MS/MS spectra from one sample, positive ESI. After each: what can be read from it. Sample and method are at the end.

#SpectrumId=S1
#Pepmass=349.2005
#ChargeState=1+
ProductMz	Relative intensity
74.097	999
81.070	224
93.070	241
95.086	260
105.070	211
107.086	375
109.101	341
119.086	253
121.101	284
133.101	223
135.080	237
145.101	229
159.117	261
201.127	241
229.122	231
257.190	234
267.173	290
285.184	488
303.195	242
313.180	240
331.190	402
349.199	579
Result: Likely formula C20H28O5 ([M+H]+, ion C20H29O5+). It comes off at 4.4 min.
Peaks: 81.070 = C6H9+; 93.070 = C7H9+; 95.086 = C7H11+; 105.070 = C8H9+; 107.086 = C8H11+; 109.101 = C8H13+; 119.086 = C9H11+; 135.080 = C9H11O+; 201.127 = C14H17O+; 229.122 = C15H17O2+; 257.190 = C18H25O+ loss of C2H4O4; 303.195 = C19H27O3+ loss of CH2O2; 313.180 = C20H25O3+ loss of 2 H2O; 331.190 = C20H27O4+ loss of H2O; 349.199 = C20H29O5+ precursor

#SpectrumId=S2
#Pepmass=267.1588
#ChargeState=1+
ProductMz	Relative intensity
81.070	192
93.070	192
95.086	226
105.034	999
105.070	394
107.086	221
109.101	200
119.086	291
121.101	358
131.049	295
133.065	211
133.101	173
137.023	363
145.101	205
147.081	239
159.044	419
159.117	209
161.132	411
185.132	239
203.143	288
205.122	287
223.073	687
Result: Likely formula C15H22O4 ([M+H]+, ion C15H23O4+). It comes off at 4.4 min.
Peaks: 81.070 = C6H9+; 93.070 = C7H9+; 95.086 = C7H11+; 105.034 = C7H5O+; 105.070 = C8H9+; 107.086 = C8H11+; 109.101 = C8H13+; 119.086 = C9H11+; 131.049 = C9H7O+; 133.065 = C9H9O+; 137.023 = C7H5O3+; 161.132 = C12H17+; 185.132 = C14H17+ loss of CH6O4; 203.143 = C14H19O+ loss of CH2O2 + H2O; 205.122 = C13H17O2+ loss of C2H6O2

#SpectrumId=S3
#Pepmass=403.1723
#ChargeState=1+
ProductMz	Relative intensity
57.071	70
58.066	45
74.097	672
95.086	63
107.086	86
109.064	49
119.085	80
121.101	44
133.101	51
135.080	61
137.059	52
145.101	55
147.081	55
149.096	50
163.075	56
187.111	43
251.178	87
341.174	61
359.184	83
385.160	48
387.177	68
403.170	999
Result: Neutral losses: CO2 to 359.184. By mass alone: 135.080 C9H11O+, 119.085 C9H11+, 109.064 C7H9O+, 107.086 C8H11+, 95.086 C7H11+, 74.097 C4H12N+, 58.066 C3H8N+. It comes off at 4.3 min.

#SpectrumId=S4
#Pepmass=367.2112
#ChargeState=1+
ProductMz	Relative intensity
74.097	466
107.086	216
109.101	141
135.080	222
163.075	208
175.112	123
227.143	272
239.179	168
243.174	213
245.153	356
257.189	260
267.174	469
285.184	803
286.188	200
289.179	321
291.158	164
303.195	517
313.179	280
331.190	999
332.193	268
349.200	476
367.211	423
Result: Likely formula C20H30O6 ([M+H]+, ion C20H31O6+). It comes off at 4.3 min.
Peaks: 107.086 = C8H11+; 109.101 = C8H13+; 135.080 = C9H11O+; 163.075 = C10H11O2+; 175.112 = C12H15O+; 239.179 = C18H23+; 243.174 = C17H23O+; 245.153 = C16H21O2+; 257.189 = C18H25O+; 267.174 = C19H23O+; 285.184 = C19H25O2+ loss of CH6O4; 289.179 = C18H25O3+ loss of C2H6O3; 303.195 = C19H27O3+ loss of CH2O2 + H2O; 313.179 = C20H25O3+ loss of 3 H2O; 331.190 = C20H27O4+ loss of 2 H2O; 367.211 = C20H31O6+ precursor

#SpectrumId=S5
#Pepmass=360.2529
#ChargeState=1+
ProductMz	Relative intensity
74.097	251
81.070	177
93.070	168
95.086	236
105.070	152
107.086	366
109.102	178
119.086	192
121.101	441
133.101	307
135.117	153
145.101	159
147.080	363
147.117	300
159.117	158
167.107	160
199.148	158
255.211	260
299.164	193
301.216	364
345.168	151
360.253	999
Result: Likely formula C22H33NO3 ([M+H]+, ion C22H34NO3+). Likely class: Prenol lipids. It comes off at 4.5 min.
Peaks: 74.097 = C4H12N+; 81.070 = C6H9+; 93.070 = C7H9+; 95.086 = C7H11+; 105.070 = C8H9+; 107.086 = C8H11+; 109.102 = C8H13+; 119.086 = C9H11+; 167.107 = C10H15O2+; 199.148 = C15H19+; 255.211 = C19H27+; 301.216 = C20H29O2+ loss of C2H5NO; 360.253 = C22H34NO3+ precursor

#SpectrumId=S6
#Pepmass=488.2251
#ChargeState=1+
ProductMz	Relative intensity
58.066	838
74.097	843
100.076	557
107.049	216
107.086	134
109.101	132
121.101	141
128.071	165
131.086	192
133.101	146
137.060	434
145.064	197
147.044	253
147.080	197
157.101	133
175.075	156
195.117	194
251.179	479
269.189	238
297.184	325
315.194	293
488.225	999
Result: By mass alone: 145.064 C10H9O+, 128.071 C6H10NO2+, 109.101 C8H13+, 107.086 C8H11+, 107.049 C7H7O+, 100.076 C5H10NO+, 74.097 C4H12N+. It comes off at 4.5 min.

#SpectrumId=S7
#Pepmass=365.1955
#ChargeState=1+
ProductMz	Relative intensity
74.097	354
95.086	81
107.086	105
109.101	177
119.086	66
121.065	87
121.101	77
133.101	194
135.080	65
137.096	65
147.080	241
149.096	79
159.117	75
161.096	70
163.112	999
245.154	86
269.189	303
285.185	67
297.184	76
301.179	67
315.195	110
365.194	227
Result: Likely formula C20H28O6 ([M+H]+, ion C20H29O6+). It comes off at 4.6 min.
Peaks: 95.086 = C7H11+; 107.086 = C8H11+; 109.101 = C8H13+; 119.086 = C9H11+; 121.065 = C8H9O+; 135.080 = C9H11O+; 137.096 = C9H13O+; 161.096 = C11H13O+; 163.112 = C11H15O+; 245.154 = C16H21O2+; 269.189 = C19H25O+ loss of CH4O5; 285.185 = C19H25O2+ loss of CH4O4; 365.194 = C20H29O6+ precursor

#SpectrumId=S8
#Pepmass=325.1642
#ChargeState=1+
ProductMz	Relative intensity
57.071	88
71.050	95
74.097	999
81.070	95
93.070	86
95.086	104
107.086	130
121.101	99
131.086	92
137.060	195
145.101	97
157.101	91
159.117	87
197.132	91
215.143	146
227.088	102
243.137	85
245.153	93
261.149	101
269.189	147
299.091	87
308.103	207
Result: Ion formula probably C17H25O6+. Some main peaks are unassigned, so the spectrum may be mixed. It comes off at 4.5 min.

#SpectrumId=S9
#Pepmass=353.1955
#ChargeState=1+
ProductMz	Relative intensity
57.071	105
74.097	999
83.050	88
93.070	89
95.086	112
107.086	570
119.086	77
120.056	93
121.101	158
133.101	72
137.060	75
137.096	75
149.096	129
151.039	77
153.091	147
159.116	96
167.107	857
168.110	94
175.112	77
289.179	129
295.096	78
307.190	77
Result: Likely formula C19H28O6 ([M+H]+, ion C19H29O6+). It comes off at 4.4 min.
Peaks: 57.071 = C4H9+; 83.050 = C5H7O+; 93.070 = C7H9+; 95.086 = C7H11+; 107.086 = C8H11+; 119.086 = C9H11+; 137.060 = C8H9O2+; 137.096 = C9H13O+; 151.039 = C8H7O3+; 153.091 = C9H13O2+; 167.107 = C10H15O2+; 175.112 = C12H15O+; 307.190 = C18H27O4+ loss of CH2O2

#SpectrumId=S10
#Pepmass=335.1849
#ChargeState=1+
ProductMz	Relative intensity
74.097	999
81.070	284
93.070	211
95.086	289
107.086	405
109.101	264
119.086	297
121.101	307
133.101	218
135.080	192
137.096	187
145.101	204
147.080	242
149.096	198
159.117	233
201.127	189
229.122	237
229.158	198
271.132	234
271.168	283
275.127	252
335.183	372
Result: Composition C19H27O5+; not identified further. It comes off at 4.6 min.
Peaks: 81.070 = C6H9+; 93.070 = C7H9+; 95.086 = C7H11+; 107.086 = C8H11+; 109.101 = C8H13+; 119.086 = C9H11+; 135.080 = C9H11O+; 137.096 = C9H13O+; 201.127 = C14H17O+; 229.122 = C15H17O2+; 229.158 = C16H21O+; 335.183 = C19H27O5+ precursor

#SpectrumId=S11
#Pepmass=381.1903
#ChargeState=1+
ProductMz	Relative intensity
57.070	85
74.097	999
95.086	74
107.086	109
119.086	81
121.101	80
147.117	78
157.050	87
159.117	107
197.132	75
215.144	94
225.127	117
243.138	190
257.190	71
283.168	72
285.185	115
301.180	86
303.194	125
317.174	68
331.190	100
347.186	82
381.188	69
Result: Likely formula C20H28O7 ([M+H]+, ion C20H29O7+). Some main peaks are unassigned, so the spectrum may be mixed. It comes off at 4.4 min.

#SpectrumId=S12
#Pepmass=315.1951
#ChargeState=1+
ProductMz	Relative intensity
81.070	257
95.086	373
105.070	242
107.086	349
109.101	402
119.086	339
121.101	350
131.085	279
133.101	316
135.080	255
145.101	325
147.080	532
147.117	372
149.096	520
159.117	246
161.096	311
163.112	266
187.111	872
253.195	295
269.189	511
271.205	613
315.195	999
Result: Likely formula C20H26O3 ([M+H]+, ion C20H27O3+). Likely class: Prenol lipids. It comes off at 4.3 min.
Peaks: 81.070 = C6H9+; 95.086 = C7H11+; 105.070 = C8H9+; 107.086 = C8H11+; 109.101 = C8H13+; 119.086 = C9H11+; 135.080 = C9H11O+; 161.096 = C11H13O+; 163.112 = C11H15O+; 187.111 = C13H15O+; 253.195 = C19H25+ loss of CH2O3; 269.189 = C19H25O+ loss of CH2O2; 271.205 = C19H27O+ loss of CO2; 315.195 = C20H27O3+ precursor

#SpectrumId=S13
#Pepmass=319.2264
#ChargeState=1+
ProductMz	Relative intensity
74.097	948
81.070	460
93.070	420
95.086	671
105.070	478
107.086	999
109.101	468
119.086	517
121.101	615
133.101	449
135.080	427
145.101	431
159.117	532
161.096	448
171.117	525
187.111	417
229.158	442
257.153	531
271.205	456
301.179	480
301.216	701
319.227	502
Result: Likely formula C20H30O3 ([M+H]+, ion C20H31O3+). It comes off at 4.4 min.
Peaks: 81.070 = C6H9+; 93.070 = C7H9+; 95.086 = C7H11+; 105.070 = C8H9+; 107.086 = C8H11+; 109.101 = C8H13+; 119.086 = C9H11+; 135.080 = C9H11O+; 161.096 = C11H13O+; 187.111 = C13H15O+; 229.158 = C16H21O+ loss of C4H10O2; 257.153 = C17H21O2+ loss of C3H10O; 271.205 = C19H27O+ loss of CH4O2; 301.216 = C20H29O2+ loss of H2O; 319.227 = C20H31O3+ precursor

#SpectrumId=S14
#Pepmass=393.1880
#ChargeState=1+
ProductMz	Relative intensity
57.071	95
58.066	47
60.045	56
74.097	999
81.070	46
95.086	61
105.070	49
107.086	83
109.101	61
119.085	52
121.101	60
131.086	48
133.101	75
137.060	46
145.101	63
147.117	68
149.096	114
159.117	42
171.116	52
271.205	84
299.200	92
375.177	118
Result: Neutral losses: H2O to 375.177. By mass alone: 119.085 C9H11+, 109.101 C8H13+, 107.086 C8H11+, 95.086 C7H11+, 74.097 C4H12N+. It comes off at 4.4 min.

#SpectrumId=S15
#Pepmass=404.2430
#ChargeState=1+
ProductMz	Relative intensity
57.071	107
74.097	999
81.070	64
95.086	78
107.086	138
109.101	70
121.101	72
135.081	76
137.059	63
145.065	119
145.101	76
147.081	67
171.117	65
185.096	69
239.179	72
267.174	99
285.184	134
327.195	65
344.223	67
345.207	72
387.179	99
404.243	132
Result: Ion formula probably C23H34NO5+. It comes off at 4.5 min.
Peaks: 57.071 = C4H9+; 74.097 = C4H12N+; 81.070 = C6H9+; 95.086 = C7H11+; 107.086 = C8H11+; 109.101 = C8H13+; 135.081 = C9H11O+; 137.059 = C8H9O2+; 145.065 = C10H9O+; 185.096 = C13H13O+; 239.179 = C18H23+; 267.174 = C19H23O+; 327.195 = C21H27O3+ loss of C2H7NO2; 345.207 = C21H29O4+ loss of C2H5NO; 404.243 = C23H34NO5+ precursor

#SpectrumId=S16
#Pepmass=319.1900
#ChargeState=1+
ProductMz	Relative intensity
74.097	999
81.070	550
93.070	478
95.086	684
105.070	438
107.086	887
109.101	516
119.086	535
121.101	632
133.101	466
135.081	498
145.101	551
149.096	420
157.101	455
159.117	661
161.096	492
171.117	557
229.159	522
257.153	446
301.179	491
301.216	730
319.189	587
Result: Composition C19H27O4+; not identified further. It comes off at 4.4 min.
Peaks: 81.070 = C6H9+; 93.070 = C7H9+; 95.086 = C7H11+; 105.070 = C8H9+; 107.086 = C8H11+; 109.101 = C8H13+; 119.086 = C9H11+; 135.081 = C9H11O+; 161.096 = C11H13O+; 229.159 = C16H21O+ loss of C3H6O3; 257.153 = C17H21O2+ loss of C2H6O2; 319.189 = C19H27O4+ precursor

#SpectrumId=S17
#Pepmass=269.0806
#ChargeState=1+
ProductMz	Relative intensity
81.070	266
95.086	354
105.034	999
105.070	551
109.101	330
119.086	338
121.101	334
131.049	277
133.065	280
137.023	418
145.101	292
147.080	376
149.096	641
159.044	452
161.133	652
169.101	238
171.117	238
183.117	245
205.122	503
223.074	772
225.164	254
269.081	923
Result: Likely formula C16H12O4 ([M+H]+, ion C16H13O4+). It comes off at 4.4 min.

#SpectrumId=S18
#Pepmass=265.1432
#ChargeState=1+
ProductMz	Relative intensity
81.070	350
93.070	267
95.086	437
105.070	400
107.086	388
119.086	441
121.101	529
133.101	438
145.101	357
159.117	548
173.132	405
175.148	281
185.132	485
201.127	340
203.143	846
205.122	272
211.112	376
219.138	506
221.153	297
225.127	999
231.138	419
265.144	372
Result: Composition C15H21O4+; not identified further. It comes off at 4.5 min.
Peaks: 81.070 = C6H9+; 93.070 = C7H9+; 95.086 = C7H11+; 105.070 = C8H9+; 107.086 = C8H11+; 119.086 = C9H11+; 175.148 = C13H19+ loss of C2H2O4; 185.132 = C14H17+ loss of CH4O4; 201.127 = C14H17O+ loss of CH2O2 + H2O; 203.143 = C14H19O+ loss of CH2O3; 205.122 = C13H17O2+ loss of C2H4O2; 211.112 = C15H15O+ loss of 3 H2O; 219.138 = C14H19O2+ loss of CH2O2; 221.153 = C14H21O2+ loss of CO2; 265.144 = C15H21O4+ precursor

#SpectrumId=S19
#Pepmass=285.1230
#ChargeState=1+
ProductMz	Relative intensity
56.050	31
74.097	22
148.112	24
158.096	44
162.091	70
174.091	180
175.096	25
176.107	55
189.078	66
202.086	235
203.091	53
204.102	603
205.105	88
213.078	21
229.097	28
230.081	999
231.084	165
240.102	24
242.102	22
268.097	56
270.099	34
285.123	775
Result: [M+H]+ of C16H16N2O3; a weak lead is C#CCNC(=O)Cc1cc(=O)oc2cc(N(C)C)ccc12 or something close to it. Likely class: Coumarins and derivatives. It comes off at 4.4 min.
Structure candidates for C16H16N2O3 [M+H]+, most likely first: C#CCNC(=O)Cc1cc(=O)oc2cc(N(C)C)ccc12 (0.42); other (0.58)
Peaks: 158.096 = C11H12N+; 162.091 = C10H12NO+; 174.091 = C11H12NO+; 176.107 = C11H14NO+; 202.086 = C12H12NO2+ loss of C4H5NO; 204.102 = C12H14NO2+ loss of C4H3NO; 230.081 = C13H12NO3+ loss of C3H5N; 268.097 = C16H14NO3+ loss of NH3; 285.123 = C16H17N2O3+ precursor

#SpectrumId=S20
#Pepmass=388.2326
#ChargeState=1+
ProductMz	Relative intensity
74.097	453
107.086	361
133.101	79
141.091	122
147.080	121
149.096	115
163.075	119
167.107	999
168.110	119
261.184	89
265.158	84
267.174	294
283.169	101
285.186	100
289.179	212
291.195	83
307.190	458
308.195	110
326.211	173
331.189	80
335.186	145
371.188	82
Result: Ion formula probably C19H34NO7+. It comes off at 4.4 min.
Peaks: 107.086 = C8H11+; 141.091 = C8H13O2+; 163.075 = C10H11O2+; 167.107 = C10H15O2+; 261.184 = C17H25O2+; 291.195 = C18H27O3+ loss of CH7NO4; 307.190 = C18H27O4+ loss of CH7NO3; 335.186 = C19H27O5+ loss of 2 H2O + NH3

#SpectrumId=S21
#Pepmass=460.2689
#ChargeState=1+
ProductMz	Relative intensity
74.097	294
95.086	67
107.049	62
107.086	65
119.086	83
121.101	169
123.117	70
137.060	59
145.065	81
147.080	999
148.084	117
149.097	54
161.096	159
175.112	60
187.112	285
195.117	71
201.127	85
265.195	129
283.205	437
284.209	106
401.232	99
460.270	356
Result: Ion formula probably C26H38NO6+. It comes off at 4.5 min.
Peaks: 74.097 = C4H12N+; 95.086 = C7H11+; 107.049 = C7H7O+; 107.086 = C8H11+; 119.086 = C9H11+; 123.117 = C9H15+; 137.060 = C8H9O2+; 145.065 = C10H9O+; 161.096 = C11H13O+; 175.112 = C12H15O+; 187.112 = C13H15O+; 195.117 = C15H15+; 201.127 = C14H17O+; 265.195 = C20H25+; 283.205 = C20H27O+; 401.232 = C24H33O5+ loss of C2H5NO; 460.270 = C26H38NO6+ precursor

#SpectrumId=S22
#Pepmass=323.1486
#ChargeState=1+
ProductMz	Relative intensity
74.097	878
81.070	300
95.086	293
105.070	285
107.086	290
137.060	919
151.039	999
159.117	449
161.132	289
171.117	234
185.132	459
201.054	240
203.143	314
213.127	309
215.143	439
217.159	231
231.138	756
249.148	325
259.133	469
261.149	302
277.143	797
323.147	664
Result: Neutral losses: CH2O2 to 277.143, CH2O2 + H2O to 259.133, C2H2O3 to 249.148. By mass alone: 161.132 C12H17+, 107.086 C8H11+, 105.070 C8H9+, 95.086 C7H11+, 81.070 C6H9+. It comes off at 4.4 min.

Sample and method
Source given for the study: environmental samples
Mass spectrometer: Q Exactive HF
Preparation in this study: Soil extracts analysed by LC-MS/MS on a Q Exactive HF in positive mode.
Setting: forest
Material: forest soil
Method: positive mode LC-MS/MS, Q Exactive HF
Project: Tuebingen Forest Soil Meta-Metabolome
